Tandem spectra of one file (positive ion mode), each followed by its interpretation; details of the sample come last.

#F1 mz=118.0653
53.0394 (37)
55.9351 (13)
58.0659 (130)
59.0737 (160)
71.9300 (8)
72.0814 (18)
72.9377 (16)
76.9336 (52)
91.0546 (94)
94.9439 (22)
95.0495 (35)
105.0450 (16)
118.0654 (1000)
Ion formula C8H8N+; adduct and structure open. RT 10.3 min.

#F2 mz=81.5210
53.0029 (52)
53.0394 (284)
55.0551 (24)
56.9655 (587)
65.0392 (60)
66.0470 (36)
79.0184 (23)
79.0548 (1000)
No annotation. RT 10.3 min.

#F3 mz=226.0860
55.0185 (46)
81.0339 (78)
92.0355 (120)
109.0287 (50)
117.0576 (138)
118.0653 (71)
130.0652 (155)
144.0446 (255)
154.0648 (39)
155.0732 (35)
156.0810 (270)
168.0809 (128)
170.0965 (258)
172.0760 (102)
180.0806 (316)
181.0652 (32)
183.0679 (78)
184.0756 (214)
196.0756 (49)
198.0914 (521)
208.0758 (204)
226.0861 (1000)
Precursor loses H2O to 208.0758, CO to 198.0914, C2H2O to 184.0756, CH2O2 to 180.0806. Low-mass fragments fit 170.0965 C12H12N+, 156.0810 C11H10N+, 130.0652 C9H8N+, 118.0653 C8H8N+, 109.0287 C6H5O2+, 81.0339 C5H5O+, 55.0185 C3H3O+. RT 10.4 min.

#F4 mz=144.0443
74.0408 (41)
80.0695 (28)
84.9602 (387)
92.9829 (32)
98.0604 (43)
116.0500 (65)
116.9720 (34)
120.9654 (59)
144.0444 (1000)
Best ion formula, uncertain: C9H6NO+. Possibly formed in the source. RT 10.4 min.

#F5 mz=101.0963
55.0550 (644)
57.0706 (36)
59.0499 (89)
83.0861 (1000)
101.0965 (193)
Likely formula C6H12O ([M+H]+, ion C6H13O+). RT 10.4 min.
Peaks:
  55.0550: C4H7+ loss of C2H6O
  59.0499: C3H7O+ loss of C3H6
  83.0861: C6H11+ loss of H2O
  101.0965: C6H13O+ (precursor)

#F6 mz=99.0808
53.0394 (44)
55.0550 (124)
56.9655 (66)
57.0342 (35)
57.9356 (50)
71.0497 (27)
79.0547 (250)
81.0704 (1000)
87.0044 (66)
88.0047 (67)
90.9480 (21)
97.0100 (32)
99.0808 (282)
Likely formula C6H10O ([M+H]+, ion C6H11O+). RT 10.5 min.
Possible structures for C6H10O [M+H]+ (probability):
  Cyclohexanone, O=C1CCCCC1, p=0.10
  something else, p=0.90
Peaks:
  53.0394: C4H5+ loss of C2H6O
  55.0550: C4H7+ loss of C2H4O
  81.0704: C6H9+ loss of H2O
  99.0808: C6H11O+ (precursor)

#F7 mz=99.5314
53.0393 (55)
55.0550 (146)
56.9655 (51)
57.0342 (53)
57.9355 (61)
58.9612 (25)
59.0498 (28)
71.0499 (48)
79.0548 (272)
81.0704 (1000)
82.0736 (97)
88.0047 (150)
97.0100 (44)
Not annotated. RT 10.5 min.

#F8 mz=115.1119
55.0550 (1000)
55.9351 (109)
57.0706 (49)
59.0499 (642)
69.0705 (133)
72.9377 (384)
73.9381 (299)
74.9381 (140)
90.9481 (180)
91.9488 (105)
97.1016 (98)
Likely formula C7H14O ([M+H]+, ion C7H15O+). RT 10.5 min.
Possible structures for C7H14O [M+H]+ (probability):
  5-Methyl-2-hexanone, CC(=O)CCC(C)C, p=0.20
  Heptanal, CCCCCCC=O, p=0.09
  4-methyl-2-hexanone, CCC(C)CC(C)=O, p=0.06
  3-Heptanone, CCCCC(=O)CC, p=0.05
  5-Methylhexan-3-one, CCC(=O)CC(C)C, p=0.03
  something else, p=0.57
Peaks:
  55.0550: C4H7+ loss of C3H8O
  57.0706: C4H9+ loss of C3H6O
  59.0499: C3H7O+ loss of C4H8
  69.0705: C5H9+ loss of C2H6O
  97.1016: C7H13+ loss of H2O

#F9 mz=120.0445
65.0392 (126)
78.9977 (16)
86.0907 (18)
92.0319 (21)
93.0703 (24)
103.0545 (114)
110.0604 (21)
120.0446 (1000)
Ion formula C7H6NO+; adduct and structure open. RT 10.5 min.

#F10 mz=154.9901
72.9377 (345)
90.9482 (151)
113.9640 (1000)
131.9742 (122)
Likely inorganic or metal-containing ion. RT 10.5 min.

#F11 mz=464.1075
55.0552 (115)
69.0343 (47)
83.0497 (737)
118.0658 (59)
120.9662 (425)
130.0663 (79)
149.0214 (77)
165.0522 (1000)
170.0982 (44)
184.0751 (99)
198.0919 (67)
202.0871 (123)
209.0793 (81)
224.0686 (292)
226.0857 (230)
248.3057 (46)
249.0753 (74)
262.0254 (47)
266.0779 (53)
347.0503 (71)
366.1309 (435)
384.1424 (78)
[M+Na]+ of C19H24NO9P; a weak lead is CC=C(C)C(=O)OCC1OC(n2ccc3ccccc32)C(O)C(OP(=O)(O)O)C1O or something close to it. Class: Indoles and derivatives. Another ion of the same compound would help confirm this. RT 10.5 min.
Peaks:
  55.0552: C4H7+
  69.0343: C4H5O+
  83.0497: C5H7O+
  118.0658: C8H8N+
  130.0663: C9H8N+
  149.0214: C6H6NaO3+
  165.0522: C7H10NaO3+
  198.0919: C13H12NO+
  202.0871: C12H12NO2+
  209.0793: C9H14NaO4+
  262.0254: C10H10NNaO4P+
  266.0779: C7H18NNaO6P+ loss of C12H6O3
  347.0503: C11H17NaO9P+ loss of C8H7N
  384.1424: C19H23NNaO6+ loss of HPO3

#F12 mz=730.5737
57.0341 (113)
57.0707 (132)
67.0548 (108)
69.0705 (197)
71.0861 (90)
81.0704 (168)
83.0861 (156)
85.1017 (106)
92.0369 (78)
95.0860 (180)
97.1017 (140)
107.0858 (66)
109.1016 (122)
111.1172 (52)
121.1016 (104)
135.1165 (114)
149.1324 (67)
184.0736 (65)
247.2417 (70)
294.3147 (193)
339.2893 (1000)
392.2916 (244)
Ion formula C41H81NO7P+; adduct and structure open. Class: Glycerophospholipids. RT 10.6 min.
Peaks:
  57.0341: C3H5O+
  57.0707: C4H9+
  67.0548: C5H7+
  69.0705: C5H9+
  71.0861: C5H11+
  81.0704: C6H9+
  83.0861: C6H11+
  85.1017: C6H13+
  95.0860: C7H11+
  97.1017: C7H13+
  107.0858: C8H11+
  109.1016: C8H13+
  111.1172: C8H15+
  121.1016: C9H13+
  135.1165: C10H15+
  149.1324: C11H17+
  184.0736: C5H15NO4P+

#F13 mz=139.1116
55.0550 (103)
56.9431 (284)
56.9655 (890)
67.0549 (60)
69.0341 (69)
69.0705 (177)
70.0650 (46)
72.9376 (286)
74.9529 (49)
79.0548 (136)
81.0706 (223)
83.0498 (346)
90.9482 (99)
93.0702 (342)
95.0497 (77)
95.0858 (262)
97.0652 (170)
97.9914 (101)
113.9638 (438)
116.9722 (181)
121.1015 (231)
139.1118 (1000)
Ion formula C9H15O+; adduct and structure open. Possibly formed in the source. RT 10.6 min.

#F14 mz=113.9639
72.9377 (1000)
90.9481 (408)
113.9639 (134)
Likely iron adduct ion: FeC2H4NO+. RT 10.6 min.

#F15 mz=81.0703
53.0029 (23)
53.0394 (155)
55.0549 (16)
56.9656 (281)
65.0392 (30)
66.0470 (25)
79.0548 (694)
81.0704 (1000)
Precursor loses C2H4 to 53.0394. Low-mass fragments fit 79.0548 C6H7+. RT 10.6 min.

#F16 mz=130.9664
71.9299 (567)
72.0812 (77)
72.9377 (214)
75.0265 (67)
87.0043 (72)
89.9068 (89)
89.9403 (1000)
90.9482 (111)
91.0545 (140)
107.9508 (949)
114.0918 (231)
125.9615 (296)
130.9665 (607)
Likely inorganic or metal-containing ion. RT 10.6 min.

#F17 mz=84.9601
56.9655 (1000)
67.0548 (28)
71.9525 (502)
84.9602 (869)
Likely inorganic or metal-containing ion. RT 10.7 min.

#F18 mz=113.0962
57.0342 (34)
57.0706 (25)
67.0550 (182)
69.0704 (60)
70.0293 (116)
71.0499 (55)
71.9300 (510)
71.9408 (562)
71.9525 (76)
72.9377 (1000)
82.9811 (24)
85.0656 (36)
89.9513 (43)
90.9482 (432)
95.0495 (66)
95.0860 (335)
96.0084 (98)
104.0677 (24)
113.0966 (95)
Best ion formula, uncertain: C7H13O+. Some main peaks are unassigned, so the spectrum may be mixed. RT 10.7 min.

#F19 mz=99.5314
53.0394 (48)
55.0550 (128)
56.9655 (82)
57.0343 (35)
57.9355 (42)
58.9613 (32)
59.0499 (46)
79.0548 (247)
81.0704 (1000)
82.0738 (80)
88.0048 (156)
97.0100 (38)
No confident match or formula. RT 10.7 min.

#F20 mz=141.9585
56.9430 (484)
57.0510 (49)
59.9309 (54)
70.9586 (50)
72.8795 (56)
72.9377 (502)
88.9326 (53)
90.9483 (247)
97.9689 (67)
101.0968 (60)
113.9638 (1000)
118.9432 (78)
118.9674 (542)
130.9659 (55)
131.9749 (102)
Likely inorganic or metal-containing ion. RT 10.7 min.

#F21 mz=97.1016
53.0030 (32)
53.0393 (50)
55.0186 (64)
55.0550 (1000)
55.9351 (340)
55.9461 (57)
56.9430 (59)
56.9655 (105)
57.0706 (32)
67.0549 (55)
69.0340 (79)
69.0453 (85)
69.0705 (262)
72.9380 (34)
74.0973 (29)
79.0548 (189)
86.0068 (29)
Precursor loses C2H4 to 69.0705, C3H6 to 55.0550. Low-mass fragments fit 69.0705 C5H9+, 67.0549 C5H7+. RT 10.7 min.

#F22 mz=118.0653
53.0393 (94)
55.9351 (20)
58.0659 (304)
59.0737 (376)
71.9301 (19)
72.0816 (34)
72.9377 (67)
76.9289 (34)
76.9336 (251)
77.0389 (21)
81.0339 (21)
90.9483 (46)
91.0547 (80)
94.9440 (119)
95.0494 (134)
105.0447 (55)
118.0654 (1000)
Ion formula C8H8N+; adduct and structure open. RT 10.7 min.

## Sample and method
Organism: Caenorhabditis elegans
Instrument: Q Exactive HF
Preparation in this study: Methanol extraction of lyophilized worm pellets or spent medium; Vanquish UHPLC, Hypersil GOLD C18, water-acetonitrile with 0.1% formic acid; Q Exactive HF, positive mode, MS2 acquisition.
Run details: material: worm body (endo-metabolome); method: MS2 acquisition: top5; genotype: wild type (N2)
Project: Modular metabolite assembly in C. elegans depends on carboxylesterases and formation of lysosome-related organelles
